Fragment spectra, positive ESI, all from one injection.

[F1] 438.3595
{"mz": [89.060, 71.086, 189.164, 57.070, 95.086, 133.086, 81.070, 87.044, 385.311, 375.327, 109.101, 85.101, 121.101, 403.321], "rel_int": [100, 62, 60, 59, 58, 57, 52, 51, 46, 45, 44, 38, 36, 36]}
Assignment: Ion C26H48NO4+, likely [M+NH4]+ of C26H44O4; structure open. This scan alone may not settle the call. Estimated probability 0.89. Retention time: 5.2 min.
Peaks: 57.070 = C4H9+; 71.086 = C5H11+; 81.070 = C6H9+; 85.101 = C6H13+; 87.044 = C4H7O2+; 95.086 = C7H11+; 109.101 = C8H13+; 189.164 = C14H21+; 375.327 = C25H43O2+ (CH5NO2 lost); 385.311 = C26H41O2+ (2 H2O + NH3 lost); 403.321 = C26H43O3+ (H2O + NH3 lost)

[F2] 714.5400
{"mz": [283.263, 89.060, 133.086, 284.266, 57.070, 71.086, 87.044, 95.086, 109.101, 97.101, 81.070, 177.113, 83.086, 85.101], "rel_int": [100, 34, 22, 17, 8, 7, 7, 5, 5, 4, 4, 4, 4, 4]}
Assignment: Tentatively CCCCCCCCCCCCCCCC(=O)OCCOCCOCCOCCOCCOCCOCCOCCOCCOCCO or a related isomer (C36H72O12, [M+NH4]+). Likely class: Fatty Acyls. Estimated probability 0.61. Retention time: 5.2 min.
Chance of each structure for C36H72O12 [M+NH4]+: CCCCCCCCCCCCCCCC(=O)OCCOCCOCCOCCOCCOCCOCCOCCOCCOCCO (0.61); not listed (0.39)
Peaks: 57.070 = C4H9+; 71.086 = C5H11+; 81.070 = C6H9+; 83.086 = C6H11+; 85.101 = C6H13+; 87.044 = C4H7O2+; 89.060 = C4H9O2+; 95.086 = C7H11+; 97.101 = C7H13+; 109.101 = C8H13+; 133.086 = C6H13O3+; 177.113 = C8H17O4+; 283.263 = C18H35O2+

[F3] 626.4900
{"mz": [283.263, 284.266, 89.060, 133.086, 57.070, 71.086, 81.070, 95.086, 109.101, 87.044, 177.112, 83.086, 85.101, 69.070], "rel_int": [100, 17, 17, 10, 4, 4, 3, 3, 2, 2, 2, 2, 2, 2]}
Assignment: Candidate ion formulas, none certain: C36H69NO5P+ (91% of fragment height). Small ions: 89.060 C4H9O2+. Retention time: 5.2 min.

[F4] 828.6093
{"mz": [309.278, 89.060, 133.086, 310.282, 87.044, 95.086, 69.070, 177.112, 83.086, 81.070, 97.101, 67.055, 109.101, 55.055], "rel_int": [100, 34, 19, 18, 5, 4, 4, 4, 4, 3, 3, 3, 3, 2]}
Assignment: Tentatively CCCCCCCCC=CCCCCCCCC(=O)OCCOCCOCCOCCOCCOCCOCCOCCOCCOCCOCCOCCO or a related isomer (C42H82O14, [M+NH4]+). Estimated probability 0.69. Retention time: 5.2 min.
Chance of each structure for C42H82O14 [M+NH4]+: CCCCCCCCC=CCCCCCCCC(=O)OCCOCCOCCOCCOCCOCCOCCOCCOCCOCCOCCOCCO (0.69); not listed (0.31)
Peaks: 69.070 = C5H9+; 87.044 = C4H7O2+; 89.060 = C4H9O2+; 95.086 = C7H11+; 133.086 = C6H13O3+; 309.278 = C20H37O2+

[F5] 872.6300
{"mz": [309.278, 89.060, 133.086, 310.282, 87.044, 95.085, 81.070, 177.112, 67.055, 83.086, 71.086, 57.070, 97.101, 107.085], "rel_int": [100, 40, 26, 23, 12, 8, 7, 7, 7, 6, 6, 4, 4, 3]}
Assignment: Ion C44H90NO15+, likely [M+NH4]+ of C44H86O15; structure open. Estimated probability 0.90. Retention time: 5.2 min.
Chance of each structure for C44H86O15 [M+NH4]+: CCCCCCCCC=CCCCCCCCC(=O)OCCOCCOCCOCCOCCOCCOCCOCCOCCOCCOCCOCCOCCO (in silico) (0.20); not listed (0.80)
Peaks: 67.055 = C5H7+; 71.086 = C5H11+; 81.070 = C6H9+; 83.086 = C6H11+; 87.044 = C4H7O2+; 89.060 = C4H9O2+; 95.085 = C7H11+; 133.086 = C6H13O3+; 177.112 = C8H17O4+; 309.278 = C20H37O2+

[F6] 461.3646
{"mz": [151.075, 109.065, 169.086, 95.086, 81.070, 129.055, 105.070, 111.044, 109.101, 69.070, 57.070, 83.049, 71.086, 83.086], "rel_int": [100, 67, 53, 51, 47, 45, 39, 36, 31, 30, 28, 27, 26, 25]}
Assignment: Best ion formula, uncertain: C29H49O4+. This scan alone may not settle the call. Estimated probability 0.78. Retention time: 5.3 min.
Peaks: 57.070 = C4H9+; 69.070 = C5H9+; 71.086 = C5H11+; 81.070 = C6H9+; 83.049 = C5H7O+; 83.086 = C6H11+; 95.086 = C7H11+; 105.070 = C8H9+; 109.065 = C7H9O+; 109.101 = C8H13+; 111.044 = C6H7O2+; 129.055 = C6H9O3+; 151.075 = C9H11O2+; 169.086 = C9H13O3+

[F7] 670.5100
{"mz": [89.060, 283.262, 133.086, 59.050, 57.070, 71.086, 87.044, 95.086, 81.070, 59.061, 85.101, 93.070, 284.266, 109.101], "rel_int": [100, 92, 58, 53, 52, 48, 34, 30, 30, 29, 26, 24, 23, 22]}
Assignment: Tentatively CCCCCCCCCCCCCCCC(=O)OCCOCCOCCOCCOCCOCCOCCOCCOCCO or a related isomer (C34H68O11, [M+NH4]+). This scan alone may not settle the call. Estimated probability 0.50. Retention time: 5.3 min.
Chance of each structure for C34H68O11 [M+NH4]+: CCCCCCCCCCCCCCCC(=O)OCCOCCOCCOCCOCCOCCOCCOCCOCCO (0.31); not listed (0.69)
Peaks: 57.070 = C4H9+; 59.050 = C3H7O+; 71.086 = C5H11+; 81.070 = C6H9+; 85.101 = C6H13+; 87.044 = C4H7O2+; 89.060 = C4H9O2+; 93.070 = C7H9+; 95.086 = C7H11+; 109.101 = C8H13+; 133.086 = C6H13O3+; 283.262 = C18H35O2+

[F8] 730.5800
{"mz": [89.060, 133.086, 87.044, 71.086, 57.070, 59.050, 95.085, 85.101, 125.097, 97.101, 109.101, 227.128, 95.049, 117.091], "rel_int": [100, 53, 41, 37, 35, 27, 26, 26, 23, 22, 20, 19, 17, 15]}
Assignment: Candidate ion formulas, none certain: C41H80NO9+ (96% of fragment height). Small ions: 109.101 C8H13+, 97.101 C7H13+, 95.085 C7H11+, 89.060 C4H9O2+, 87.044 C4H7O2+, 85.101 C6H13+, 71.086 C5H11+, 59.050 C3H7O+, 57.070 C4H9+. Retention time: 5.3 min.

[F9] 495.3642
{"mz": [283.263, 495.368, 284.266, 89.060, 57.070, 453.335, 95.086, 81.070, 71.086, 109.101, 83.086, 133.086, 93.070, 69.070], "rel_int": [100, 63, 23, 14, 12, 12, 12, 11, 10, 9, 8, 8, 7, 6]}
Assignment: Best ion formula, uncertain: C27H52NaO6+. Retention time: 5.3 min.
Peaks: 57.070 = C4H9+; 69.070 = C5H9+; 71.086 = C5H11+; 81.070 = C6H9+; 83.086 = C6H11+; 93.070 = C7H9+; 95.086 = C7H11+; 109.101 = C8H13+; 283.263 = C18H35O2+; 495.368 = C27H52NaO6+ (precursor)

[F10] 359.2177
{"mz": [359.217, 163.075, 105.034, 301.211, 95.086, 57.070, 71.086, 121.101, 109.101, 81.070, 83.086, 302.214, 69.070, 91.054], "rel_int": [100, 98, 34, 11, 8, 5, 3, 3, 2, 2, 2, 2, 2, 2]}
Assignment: Best ion formula, uncertain: C17H31N2O6+. The call may need more than this one scan. Estimated probability 0.59. Retention time: 5.3 min.
Peaks: 57.070 = C4H9+; 95.086 = C7H11+; 105.034 = C7H5O+; 163.075 = C10H11O2+; 301.211 = C15H29N2O4+ (C2H2O2 lost); 359.217 = C17H31N2O6+ (precursor)

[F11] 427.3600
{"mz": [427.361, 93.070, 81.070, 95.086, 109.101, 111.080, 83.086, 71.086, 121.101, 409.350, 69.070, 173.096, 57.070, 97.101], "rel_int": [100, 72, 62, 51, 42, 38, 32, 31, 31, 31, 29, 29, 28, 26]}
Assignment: Candidate ion formulas, none certain: C29H47O2+ (91% of fragment height). Assuming C29H47O2+: peaks explained: 173.096 C12H13O+, 111.080 C7H11O+, 109.101 C8H13+, 97.101 C7H13+, 95.086 C7H11+, 93.070 C7H9+, 83.086 C6H11+, 81.070 C6H9+, 71.086 C5H11+, 69.070 C5H9+, 57.070 C4H9+. Mass differences fit H2O to 409.350. Retention time: 5.3 min.

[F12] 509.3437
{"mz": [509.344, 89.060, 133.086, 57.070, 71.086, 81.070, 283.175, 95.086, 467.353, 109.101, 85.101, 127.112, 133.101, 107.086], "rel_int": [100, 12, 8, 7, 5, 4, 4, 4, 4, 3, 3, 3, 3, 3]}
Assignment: Best ion formula, uncertain: C27H50NaO7+. Retention time: 5.3 min.
Peaks: 57.070 = C4H9+; 71.086 = C5H11+; 81.070 = C6H9+; 85.101 = C6H13+; 95.086 = C7H11+; 107.086 = C8H11+; 109.101 = C8H13+; 127.112 = C8H15O+; 133.101 = C10H13+; 283.175 = C12H27O7+; 509.344 = C27H50NaO7+ (precursor)

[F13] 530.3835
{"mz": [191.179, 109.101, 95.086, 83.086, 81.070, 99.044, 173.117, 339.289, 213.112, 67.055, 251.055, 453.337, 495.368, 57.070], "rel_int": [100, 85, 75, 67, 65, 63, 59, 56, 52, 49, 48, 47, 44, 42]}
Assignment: Best ion formula, uncertain: C32H52NO5+. Estimated probability 0.63. Retention time: 5.3 min.
Peaks: 57.070 = C4H9+; 67.055 = C5H7+; 81.070 = C6H9+; 83.086 = C6H11+; 95.086 = C7H11+; 99.044 = C5H7O2+; 109.101 = C8H13+; 173.117 = C9H17O3+; 191.179 = C14H23+; 213.112 = C11H17O4+; 339.289 = C21H39O3+; 453.337 = C30H45O3+ (C2H7NO2 lost); 495.368 = C32H49NO3+•

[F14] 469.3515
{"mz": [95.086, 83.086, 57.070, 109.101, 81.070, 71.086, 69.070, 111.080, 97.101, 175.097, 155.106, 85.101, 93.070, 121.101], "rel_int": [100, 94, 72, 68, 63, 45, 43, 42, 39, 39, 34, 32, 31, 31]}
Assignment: Best ion formula, uncertain: C27H49O6+. This scan alone may not settle the call. Estimated probability 0.86. Retention time: 5.3 min.
Peaks: 57.070 = C4H9+; 69.070 = C5H9+; 71.086 = C5H11+; 81.070 = C6H9+; 83.086 = C6H11+; 85.101 = C6H13+; 93.070 = C7H9+; 95.086 = C7H11+; 97.101 = C7H13+; 109.101 = C8H13+; 111.080 = C7H11O+; 155.106 = C9H15O2+; 175.097 = C8H15O4+

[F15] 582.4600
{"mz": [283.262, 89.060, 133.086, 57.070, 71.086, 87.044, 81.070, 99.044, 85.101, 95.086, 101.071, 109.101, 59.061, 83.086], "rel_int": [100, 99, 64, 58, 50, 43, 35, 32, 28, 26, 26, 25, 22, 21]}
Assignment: Tentatively CCCCCCCCCCCCCCCC(=O)OCCOCCOCCOCCOCCOCCOCCO or a related isomer (C30H60O9, [M+NH4]+). Likely class: Fatty Acyls. This scan alone may not settle the call. Estimated probability 0.66. Retention time: 5.3 min.
Chance of each structure for C30H60O9 [M+NH4]+: CCCCCCCCCCCCCCCC(=O)OCCOCCOCCOCCOCCOCCOCCO (0.66); not listed (0.34)
Peaks: 57.070 = C4H9+; 71.086 = C5H11+; 81.070 = C6H9+; 83.086 = C6H11+; 85.101 = C6H13+; 87.044 = C4H7O2+; 89.060 = C4H9O2+; 95.086 = C7H11+; 99.044 = C5H7O2+; 109.101 = C8H13+; 133.086 = C6H13O3+; 283.262 = C18H35O2+

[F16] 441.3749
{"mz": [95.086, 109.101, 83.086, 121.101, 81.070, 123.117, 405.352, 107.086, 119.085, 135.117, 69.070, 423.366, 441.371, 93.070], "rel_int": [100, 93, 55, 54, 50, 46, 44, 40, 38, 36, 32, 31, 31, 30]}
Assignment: Best ion formula, uncertain: C30H49O2+. This scan alone may not settle the call. Estimated probability 0.90. Retention time: 5.3 min.
Peaks: 69.070 = C5H9+; 81.070 = C6H9+; 83.086 = C6H11+; 93.070 = C7H9+; 95.086 = C7H11+; 107.086 = C8H11+; 109.101 = C8H13+; 119.085 = C9H11+; 123.117 = C9H15+; 135.117 = C10H15+; 405.352 = C30H45+ (2 H2O lost); 441.371 = C30H49O2+ (precursor)

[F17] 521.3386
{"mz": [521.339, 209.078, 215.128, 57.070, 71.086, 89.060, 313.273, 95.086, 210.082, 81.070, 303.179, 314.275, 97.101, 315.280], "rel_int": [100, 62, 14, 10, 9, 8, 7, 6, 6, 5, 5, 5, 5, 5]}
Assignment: Small ions: 97.101 C7H13+, 95.086 C7H11+, 89.060 C4H9O2+, 81.070 C6H9+, 71.086 C5H11+, 57.070 C4H9+. Retention time: 5.3 min.

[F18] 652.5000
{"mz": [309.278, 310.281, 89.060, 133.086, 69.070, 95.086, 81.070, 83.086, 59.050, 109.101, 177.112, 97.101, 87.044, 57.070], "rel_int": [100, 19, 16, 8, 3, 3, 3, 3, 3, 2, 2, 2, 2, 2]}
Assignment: Tentatively CCCCCCCCC=CCCCCCCCC(=O)OCCOCCOCCOCCOCCOCCOCCOCCO or a related isomer (C34H66O10, [M+NH4]+). Likely class: Fatty Acyls. Estimated probability 0.59. Retention time: 5.3 min.
Chance of each structure for C34H66O10 [M+NH4]+: CCCCCCCCC=CCCCCCCCC(=O)OCCOCCOCCOCCOCCOCCOCCOCCO (0.59); not listed (0.41)
Peaks: 309.278 = C20H37O2+

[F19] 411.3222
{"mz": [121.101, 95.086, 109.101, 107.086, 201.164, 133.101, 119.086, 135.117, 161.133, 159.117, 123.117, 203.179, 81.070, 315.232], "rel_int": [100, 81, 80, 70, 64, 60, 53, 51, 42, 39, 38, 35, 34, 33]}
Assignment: Candidate ion formulas, none certain: C26H44NaO2+ (100% of fragment height). Small ions: 161.133 C12H17+, 159.117 C12H15+, 135.117 C10H15+, 133.101 C10H13+, 123.117 C9H15+, 119.086 C9H11+, 109.101 C8H13+, 107.086 C8H11+, 95.086 C7H11+, 81.070 C6H9+. Retention time: 5.3 min.

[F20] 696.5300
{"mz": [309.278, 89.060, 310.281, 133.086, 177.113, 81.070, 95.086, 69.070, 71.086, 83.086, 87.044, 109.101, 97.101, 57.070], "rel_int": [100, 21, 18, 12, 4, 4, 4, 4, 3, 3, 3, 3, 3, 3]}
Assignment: Tentatively CCCCCCCCC=CCCCCCCCC(=O)OCCOCCOCCOCCOCCOCCOCCOCCOCCO or a related isomer (C36H70O11, [M+NH4]+). Likely class: Fatty Acyls. Estimated probability 0.65. Retention time: 5.3 min.
Chance of each structure for C36H70O11 [M+NH4]+: CCCCCCCCC=CCCCCCCCC(=O)OCCOCCOCCOCCOCCOCCOCCOCCOCCO (0.65); not listed (0.35)
Peaks: 81.070 = C6H9+; 89.060 = C4H9O2+; 133.086 = C6H13O3+; 177.113 = C8H17O4+; 309.278 = C20H37O2+

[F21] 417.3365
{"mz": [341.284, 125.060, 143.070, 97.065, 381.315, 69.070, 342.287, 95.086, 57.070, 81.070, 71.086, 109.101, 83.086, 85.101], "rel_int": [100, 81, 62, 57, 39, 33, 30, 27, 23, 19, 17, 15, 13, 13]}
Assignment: Ion C27H45O3+, likely [M+H]+ of C27H44O3; structure open. Estimated probability 0.75. Retention time: 5.3 min.
Chance of each structure for C27H44O3 [M+H]+: Calcitriol, C=C1C(=CC=C2CCCC3(C)C2CCC3C(C)CCCC(C)(C)O)CC(O)CC1O (0.11); Paricalcitol, CC(C=CC(C)C(C)(C)O)C1CCC2C(=CC=C3CC(O)CC(O)C3)CCCC21C (0.05); C=C1CCC(O)C(O)C1=CC=C1CCCC2(C)C1CCC2C(C)CCCC(C)(C)O (0.04); Secalciferol, C=C1CCC(O)CC1=CC=C1CCCC2(C)C1CCC2C(C)CCC(O)C(C)(C)O (0.03); not listed (0.77)
Peaks: 57.070 = C4H9+; 69.070 = C5H9+; 71.086 = C5H11+; 81.070 = C6H9+; 83.086 = C6H11+; 85.101 = C6H13+; 95.086 = C7H11+; 97.065 = C6H9O+; 109.101 = C8H13+; 125.060 = C7H9O2+; 143.070 = C7H11O3+; 341.284 = C24H37O+ (C3H8O2 lost); 381.315 = C27H41O+ (2 H2O lost)

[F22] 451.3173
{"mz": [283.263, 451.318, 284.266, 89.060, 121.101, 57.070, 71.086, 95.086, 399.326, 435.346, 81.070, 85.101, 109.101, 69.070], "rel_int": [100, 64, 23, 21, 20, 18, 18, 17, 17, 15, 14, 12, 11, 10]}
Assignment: Candidate ion formulas, none certain: C25H43N2O5+ (80% of fragment height); C23H48O6P+ (80% of fragment height). Small ions: 109.101 C8H13+, 95.086 C7H11+, 89.060 C4H9O2+, 85.101 C6H13+, 81.070 C6H9+, 71.086 C5H11+, 69.070 C5H9+, 57.070 C4H9+. Retention time: 5.3 min.

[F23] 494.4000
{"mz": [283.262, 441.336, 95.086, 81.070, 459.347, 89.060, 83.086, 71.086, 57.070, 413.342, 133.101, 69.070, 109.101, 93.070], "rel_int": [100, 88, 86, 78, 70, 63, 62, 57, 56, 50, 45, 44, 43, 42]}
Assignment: Small ions: 133.101 C10H13+, 109.101 C8H13+, 95.086 C7H11+, 93.070 C7H9+, 89.060 C4H9O2+, 83.086 C6H11+, 81.070 C6H9+, 71.086 C5H11+, 69.070 C5H9+, 57.070 C4H9+. Retention time: 5.3 min.

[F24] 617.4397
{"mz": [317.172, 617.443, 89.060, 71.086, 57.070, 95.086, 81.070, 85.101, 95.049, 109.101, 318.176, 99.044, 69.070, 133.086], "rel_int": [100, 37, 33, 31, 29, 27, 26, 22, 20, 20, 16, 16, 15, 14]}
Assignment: Candidate ion formulas, none certain: C35H62NaO7+ (96% of fragment height). Small ions: 109.101 C8H13+, 95.086 C7H11+, 89.060 C4H9O2+, 85.101 C6H13+, 81.070 C6H9+, 71.086 C5H11+, 69.070 C5H9+, 57.070 C4H9+. Retention time: 5.3 min.

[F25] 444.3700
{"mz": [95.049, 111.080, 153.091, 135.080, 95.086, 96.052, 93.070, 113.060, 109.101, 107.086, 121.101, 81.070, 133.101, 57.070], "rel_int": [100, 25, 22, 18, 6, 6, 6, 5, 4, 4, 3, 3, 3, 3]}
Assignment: Best ion formula, uncertain: C25H50NO5+. Estimated probability 0.69. Retention time: 5.3 min.
Peaks: 93.070 = C7H9+; 95.049 = C6H7O+; 95.086 = C7H11+; 109.101 = C8H13+; 111.080 = C7H11O+; 113.060 = C6H9O2+; 135.080 = C9H11O+; 153.091 = C9H13O2+

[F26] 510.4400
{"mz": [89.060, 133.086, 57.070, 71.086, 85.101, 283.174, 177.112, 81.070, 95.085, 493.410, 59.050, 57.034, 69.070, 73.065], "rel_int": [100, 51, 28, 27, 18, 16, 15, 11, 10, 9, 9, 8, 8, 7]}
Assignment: Tentatively CCCCCCCCCCCCCCCOCCOCCOCCOCCOCCOCCO or a related isomer (C27H56O7, [M+NH4]+). Likely class: Organooxygen compounds. Estimated probability 0.60. Retention time: 5.3 min.
Chance of each structure for C27H56O7 [M+NH4]+: CCCCCCCCCCCCCCCOCCOCCOCCOCCOCCOCCO (0.60); not listed (0.40)
Peaks: 57.034 = C3H5O+; 57.070 = C4H9+; 59.050 = C3H7O+; 69.070 = C5H9+; 71.086 = C5H11+; 73.065 = C4H9O+; 81.070 = C6H9+; 85.101 = C6H13+; 95.085 = C7H11+; 283.174 = C12H27O7+; 493.410 = C27H57O7+ (NH3 lost)

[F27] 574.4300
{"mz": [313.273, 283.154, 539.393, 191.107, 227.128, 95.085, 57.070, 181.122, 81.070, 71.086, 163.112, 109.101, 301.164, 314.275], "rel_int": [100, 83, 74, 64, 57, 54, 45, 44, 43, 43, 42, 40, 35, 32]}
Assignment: Best ion formula, uncertain: C31H60NO8+. Retention time: 5.3 min.
Peaks: 57.070 = C4H9+; 71.086 = C5H11+; 81.070 = C6H9+; 95.085 = C7H11+; 109.101 = C8H13+; 163.112 = C11H15O+; 181.122 = C11H17O2+; 191.107 = C12H15O2+; 227.128 = C12H19O4+; 283.154 = C15H23O5+; 301.164 = C15H25O6+; 313.273 = C19H37O3+; 539.393 = C31H55O7+ (H2O + NH3 lost)

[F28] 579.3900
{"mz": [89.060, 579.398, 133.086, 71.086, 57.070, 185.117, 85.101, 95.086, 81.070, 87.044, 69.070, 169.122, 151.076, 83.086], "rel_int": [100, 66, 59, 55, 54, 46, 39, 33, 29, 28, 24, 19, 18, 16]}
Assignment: Candidate ion formulas, none certain: C33H55O8+ (100% of fragment height). Small ions: 95.086 C7H11+, 89.060 C4H9O2+, 87.044 C4H7O2+, 85.101 C6H13+, 83.086 C6H11+, 81.070 C6H9+, 71.086 C5H11+, 69.070 C5H9+, 57.070 C4H9+. Retention time: 5.4 min.

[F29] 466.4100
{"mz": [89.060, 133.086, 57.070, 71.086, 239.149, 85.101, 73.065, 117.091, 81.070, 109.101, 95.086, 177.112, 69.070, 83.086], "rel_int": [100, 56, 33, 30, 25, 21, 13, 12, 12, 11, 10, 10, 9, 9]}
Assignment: Tentatively CCCCCCCCCCCCCCCOCCOCCOCCOCCOCCO or a related isomer (C25H52O6, [M+NH4]+). Likely class: Organooxygen compounds. Estimated probability 0.54. Retention time: 5.4 min.
Chance of each structure for C25H52O6 [M+NH4]+: CCCCCCCCCCCCCCCOCCOCCOCCOCCOCCO (0.54); not listed (0.46)
Peaks: 57.070 = C4H9+; 69.070 = C5H9+; 71.086 = C5H11+; 73.065 = C4H9O+; 81.070 = C6H9+; 83.086 = C6H11+; 85.101 = C6H13+; 95.086 = C7H11+; 109.101 = C8H13+; 117.091 = C6H13O2+; 239.149 = C10H23O6+

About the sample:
Species: Homo sapiens
Instrument: Q Exactive
Sample: material: arm skin swab; extract: ethanol-water (9:1); method: C18 reverse phase, positive ESI, Q Exactive; time: day 8
Keywords: SEED, untargeted metabolomics, fecal
MassIVE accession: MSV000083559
